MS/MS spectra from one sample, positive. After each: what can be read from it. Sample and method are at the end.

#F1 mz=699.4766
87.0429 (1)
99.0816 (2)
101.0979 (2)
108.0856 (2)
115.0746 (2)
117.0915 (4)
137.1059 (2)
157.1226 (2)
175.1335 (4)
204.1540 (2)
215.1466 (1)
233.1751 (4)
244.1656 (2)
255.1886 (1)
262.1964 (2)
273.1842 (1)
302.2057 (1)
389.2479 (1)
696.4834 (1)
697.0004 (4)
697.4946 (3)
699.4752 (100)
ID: By mass alone: 157.1226 C9H17O2+, 117.0915 C6H13O2+. No formula scored well. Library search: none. RT = 7.8 min

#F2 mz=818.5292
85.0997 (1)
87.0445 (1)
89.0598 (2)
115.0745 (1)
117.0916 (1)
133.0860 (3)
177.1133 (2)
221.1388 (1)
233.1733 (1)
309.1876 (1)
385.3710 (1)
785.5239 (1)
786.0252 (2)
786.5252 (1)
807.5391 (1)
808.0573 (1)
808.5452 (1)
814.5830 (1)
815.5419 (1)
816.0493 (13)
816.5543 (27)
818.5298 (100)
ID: Ion formula probably C46H77NO9P+. A better scan would help confirm this. RT = 7.8 min

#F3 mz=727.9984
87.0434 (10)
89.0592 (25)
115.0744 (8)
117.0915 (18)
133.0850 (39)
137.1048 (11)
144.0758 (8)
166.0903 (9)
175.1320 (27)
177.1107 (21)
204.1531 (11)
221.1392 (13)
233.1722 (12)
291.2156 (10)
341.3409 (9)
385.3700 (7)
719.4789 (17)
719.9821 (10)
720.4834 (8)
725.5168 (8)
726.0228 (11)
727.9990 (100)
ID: By mass alone: 144.0758 C5H10N3O2+, 117.0915 C6H13O2+, 89.0592 C4H9O2+, 87.0434 C4H7O2+. Possible markers: 89.0592 (polyethylene glycol unit). No formula scored well. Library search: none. RT = 7.9 min

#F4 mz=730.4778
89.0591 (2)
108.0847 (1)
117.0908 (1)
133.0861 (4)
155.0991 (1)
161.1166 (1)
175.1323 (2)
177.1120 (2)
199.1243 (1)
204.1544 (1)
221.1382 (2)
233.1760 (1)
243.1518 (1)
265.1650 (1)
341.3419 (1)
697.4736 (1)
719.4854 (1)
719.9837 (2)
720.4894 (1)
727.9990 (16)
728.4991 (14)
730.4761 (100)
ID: By mass alone: 133.0861 C6H13O3+, 117.0908 C6H13O2+, 89.0591 C4H9O2+. Possible markers: 133.0861 (polyethylene glycol unit). No formula scored well. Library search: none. RT = 7.9 min

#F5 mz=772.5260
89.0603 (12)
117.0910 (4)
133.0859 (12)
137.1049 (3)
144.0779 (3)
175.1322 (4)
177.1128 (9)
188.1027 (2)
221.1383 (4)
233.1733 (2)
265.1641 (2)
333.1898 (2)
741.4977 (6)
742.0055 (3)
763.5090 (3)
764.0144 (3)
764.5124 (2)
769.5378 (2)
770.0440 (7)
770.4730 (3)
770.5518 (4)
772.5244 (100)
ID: By mass alone: 133.0859 C6H13O3+, 117.0910 C6H13O2+. Possible markers: 133.0859 (polyethylene glycol unit). No formula scored well. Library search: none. RT = 7.9 min

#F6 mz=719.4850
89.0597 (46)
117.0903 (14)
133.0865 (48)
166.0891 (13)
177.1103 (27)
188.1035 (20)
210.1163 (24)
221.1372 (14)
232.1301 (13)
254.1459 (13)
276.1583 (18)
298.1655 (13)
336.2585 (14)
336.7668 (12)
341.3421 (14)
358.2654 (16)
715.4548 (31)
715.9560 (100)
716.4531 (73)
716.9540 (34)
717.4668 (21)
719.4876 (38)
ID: By mass alone: 89.0597 C4H9O2+. Possible markers: 89.0597 (polyethylene glycol unit). No formula scored well. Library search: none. RT = 7.9 min

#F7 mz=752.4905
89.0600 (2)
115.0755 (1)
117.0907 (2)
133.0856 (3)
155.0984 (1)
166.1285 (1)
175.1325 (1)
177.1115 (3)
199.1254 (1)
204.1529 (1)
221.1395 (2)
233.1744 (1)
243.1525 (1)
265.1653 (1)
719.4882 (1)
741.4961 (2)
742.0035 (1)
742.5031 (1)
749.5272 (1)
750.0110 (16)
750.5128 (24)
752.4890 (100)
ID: By mass alone: 133.0856 C6H13O3+, 117.0907 C6H13O2+, 89.0600 C4H9O2+. No formula scored well. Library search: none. RT = 7.9 min

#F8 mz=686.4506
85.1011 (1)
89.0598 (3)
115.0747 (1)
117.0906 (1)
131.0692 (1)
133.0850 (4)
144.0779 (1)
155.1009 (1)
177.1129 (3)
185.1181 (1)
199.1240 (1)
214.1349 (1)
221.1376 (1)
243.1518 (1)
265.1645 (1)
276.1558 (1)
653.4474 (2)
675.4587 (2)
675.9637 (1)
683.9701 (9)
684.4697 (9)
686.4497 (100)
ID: Ion formula probably C36H64NO11+. The call may need more than this one scan. RT = 7.9 min

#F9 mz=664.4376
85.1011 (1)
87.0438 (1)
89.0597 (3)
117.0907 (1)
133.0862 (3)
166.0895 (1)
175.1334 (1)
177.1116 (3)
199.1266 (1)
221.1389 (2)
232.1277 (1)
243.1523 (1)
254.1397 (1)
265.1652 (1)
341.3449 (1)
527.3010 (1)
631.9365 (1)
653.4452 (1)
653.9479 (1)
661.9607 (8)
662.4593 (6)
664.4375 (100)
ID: By mass alone: 133.0862 C6H13O3+, 117.0907 C6H13O2+, 89.0597 C4H9O2+, 87.0438 C4H7O2+, 85.1011 C6H13+. Possible markers: 133.0862 (polyethylene glycol unit), 89.0597 (polyethylene glycol unit). No formula scored well. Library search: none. RT = 8.0 min

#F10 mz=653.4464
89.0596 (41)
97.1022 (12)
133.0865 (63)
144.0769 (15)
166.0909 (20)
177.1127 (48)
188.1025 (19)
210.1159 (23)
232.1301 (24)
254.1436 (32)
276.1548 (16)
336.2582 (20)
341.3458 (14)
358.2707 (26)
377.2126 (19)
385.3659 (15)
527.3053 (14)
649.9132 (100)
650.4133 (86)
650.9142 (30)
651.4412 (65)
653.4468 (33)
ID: By mass alone: 89.0596 C4H9O2+. Possible markers: 89.0596 (polyethylene glycol unit). No formula scored well. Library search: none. RT = 7.9 min

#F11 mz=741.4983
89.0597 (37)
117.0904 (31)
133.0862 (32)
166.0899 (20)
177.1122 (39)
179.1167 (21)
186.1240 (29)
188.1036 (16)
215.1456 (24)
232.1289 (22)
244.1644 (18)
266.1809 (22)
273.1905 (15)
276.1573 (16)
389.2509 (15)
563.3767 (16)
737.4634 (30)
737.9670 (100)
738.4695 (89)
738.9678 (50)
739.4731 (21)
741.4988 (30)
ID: By mass alone: 133.0862 C6H13O3+, 89.0597 C4H9O2+. Possible markers: 133.0862 (polyethylene glycol unit), 89.0597 (polyethylene glycol unit). No formula scored well. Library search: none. RT = 7.9 min

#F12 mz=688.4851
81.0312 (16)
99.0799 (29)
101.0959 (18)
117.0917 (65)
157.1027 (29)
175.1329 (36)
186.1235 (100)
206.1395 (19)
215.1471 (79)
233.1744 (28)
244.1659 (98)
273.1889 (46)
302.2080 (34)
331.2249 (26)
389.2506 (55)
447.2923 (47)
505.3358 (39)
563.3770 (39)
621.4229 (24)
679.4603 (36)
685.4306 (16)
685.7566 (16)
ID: By mass alone: 101.0959 C6H13O+. No formula scored well. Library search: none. RT = 7.8 min

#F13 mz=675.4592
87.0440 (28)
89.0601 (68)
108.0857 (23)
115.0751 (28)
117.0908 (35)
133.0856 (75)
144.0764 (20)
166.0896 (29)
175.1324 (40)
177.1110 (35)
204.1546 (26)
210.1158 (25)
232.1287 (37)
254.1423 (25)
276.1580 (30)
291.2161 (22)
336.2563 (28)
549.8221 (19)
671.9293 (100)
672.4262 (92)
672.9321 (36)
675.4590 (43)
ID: By mass alone: 144.0764 C5H10N3O2+, 133.0856 C6H13O3+, 117.0908 C6H13O2+, 115.0751 C6H11O2+, 89.0601 C4H9O2+, 87.0440 C4H7O2+. Possible markers: 133.0856 (polyethylene glycol unit), 89.0601 (polyethylene glycol unit). No formula scored well. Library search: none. RT = 7.9 min

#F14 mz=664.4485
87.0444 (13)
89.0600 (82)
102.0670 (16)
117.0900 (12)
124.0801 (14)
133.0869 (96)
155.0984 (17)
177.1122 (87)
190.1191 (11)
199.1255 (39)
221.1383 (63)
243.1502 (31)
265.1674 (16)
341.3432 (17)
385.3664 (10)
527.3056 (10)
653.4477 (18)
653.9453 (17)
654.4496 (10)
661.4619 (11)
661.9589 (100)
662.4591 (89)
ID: By mass alone: 89.0600 C4H9O2+, 87.0444 C4H7O2+. Possible markers: 89.0600 (polyethylene glycol unit). No formula scored well. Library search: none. RT = 7.9 min

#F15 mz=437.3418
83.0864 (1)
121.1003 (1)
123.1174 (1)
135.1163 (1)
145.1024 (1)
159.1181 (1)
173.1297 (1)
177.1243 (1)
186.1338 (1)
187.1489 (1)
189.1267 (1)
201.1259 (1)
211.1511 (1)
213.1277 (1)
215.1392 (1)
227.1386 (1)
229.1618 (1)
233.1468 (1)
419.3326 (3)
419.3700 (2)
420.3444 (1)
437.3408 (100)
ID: Ion formula probably C30H45O2+. RT = 7.8 min

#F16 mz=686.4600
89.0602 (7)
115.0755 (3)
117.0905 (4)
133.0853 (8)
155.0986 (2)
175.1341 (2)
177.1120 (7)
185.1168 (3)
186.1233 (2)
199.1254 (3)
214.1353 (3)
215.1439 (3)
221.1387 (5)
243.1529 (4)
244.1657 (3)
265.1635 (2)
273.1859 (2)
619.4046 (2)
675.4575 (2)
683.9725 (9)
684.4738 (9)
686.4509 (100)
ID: By mass alone: 115.0755 C6H11O2+, 89.0602 C4H9O2+. Possible markers: 89.0602 (polyethylene glycol unit). No formula scored well. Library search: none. RT = 7.9 min

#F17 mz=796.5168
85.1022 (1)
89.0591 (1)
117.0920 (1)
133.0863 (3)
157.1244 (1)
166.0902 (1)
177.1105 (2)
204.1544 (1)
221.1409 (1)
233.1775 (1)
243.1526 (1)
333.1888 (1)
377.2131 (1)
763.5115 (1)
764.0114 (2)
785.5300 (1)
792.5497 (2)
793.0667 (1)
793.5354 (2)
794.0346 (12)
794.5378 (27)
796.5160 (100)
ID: By mass alone: 133.0863 C6H13O3+, 89.0591 C4H9O2+. No formula scored well. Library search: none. RT = 7.9 min

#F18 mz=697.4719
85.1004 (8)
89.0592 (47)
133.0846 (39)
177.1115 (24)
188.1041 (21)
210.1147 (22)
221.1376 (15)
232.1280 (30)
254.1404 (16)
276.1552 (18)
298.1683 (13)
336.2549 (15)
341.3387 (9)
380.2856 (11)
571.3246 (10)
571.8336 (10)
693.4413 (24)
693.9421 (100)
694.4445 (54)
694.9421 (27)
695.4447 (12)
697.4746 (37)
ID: By mass alone: 89.0592 C4H9O2+, 85.1004 C6H13+. Possible markers: 89.0592 (polyethylene glycol unit). No formula scored well. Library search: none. RT = 7.9 min

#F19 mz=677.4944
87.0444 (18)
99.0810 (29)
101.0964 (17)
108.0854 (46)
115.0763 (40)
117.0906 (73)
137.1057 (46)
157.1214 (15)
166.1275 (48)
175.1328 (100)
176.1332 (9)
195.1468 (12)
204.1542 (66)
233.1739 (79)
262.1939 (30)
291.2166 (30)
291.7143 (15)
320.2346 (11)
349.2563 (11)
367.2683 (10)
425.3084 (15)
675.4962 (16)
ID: By mass alone: 117.0906 C6H13O2+, 101.0964 C6H13O+, 99.0810 C6H11O+, 87.0444 C4H7O2+. No formula scored well. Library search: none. RT = 7.8 min

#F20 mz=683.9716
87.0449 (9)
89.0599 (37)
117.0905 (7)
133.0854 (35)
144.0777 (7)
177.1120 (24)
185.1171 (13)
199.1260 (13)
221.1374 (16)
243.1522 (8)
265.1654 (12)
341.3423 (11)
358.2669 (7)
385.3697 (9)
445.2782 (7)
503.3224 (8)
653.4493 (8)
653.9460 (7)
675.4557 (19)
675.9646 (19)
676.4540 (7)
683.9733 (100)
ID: By mass alone: 89.0599 C4H9O2+. Possible markers: 89.0599 (polyethylene glycol unit). No formula scored well. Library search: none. RT = 7.9 min

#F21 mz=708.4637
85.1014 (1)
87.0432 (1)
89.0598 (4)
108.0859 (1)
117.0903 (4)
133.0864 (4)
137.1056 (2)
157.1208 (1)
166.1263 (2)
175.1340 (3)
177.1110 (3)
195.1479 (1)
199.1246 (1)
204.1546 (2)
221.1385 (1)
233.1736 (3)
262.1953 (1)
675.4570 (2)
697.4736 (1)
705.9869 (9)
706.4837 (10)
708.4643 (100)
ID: By mass alone: 133.0864 C6H13O3+, 89.0598 C4H9O2+, 87.0432 C4H7O2+, 85.1014 C6H13+. Possible markers: 133.0864 (polyethylene glycol unit), 89.0598 (polyethylene glycol unit). No formula scored well. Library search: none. RT = 7.9 min

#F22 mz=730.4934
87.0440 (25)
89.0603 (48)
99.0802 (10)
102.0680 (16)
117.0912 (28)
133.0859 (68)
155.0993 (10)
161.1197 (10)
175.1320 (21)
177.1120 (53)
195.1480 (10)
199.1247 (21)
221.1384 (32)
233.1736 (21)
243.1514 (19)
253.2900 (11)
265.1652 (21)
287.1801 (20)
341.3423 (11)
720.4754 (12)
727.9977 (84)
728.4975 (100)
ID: By mass alone: 133.0859 C6H13O3+, 117.0912 C6H13O2+, 99.0802 C6H11O+, 89.0603 C4H9O2+, 87.0440 C4H7O2+. Possible markers: 133.0859 (polyethylene glycol unit), 89.0603 (polyethylene glycol unit). No formula scored well. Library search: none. RT = 7.9 min
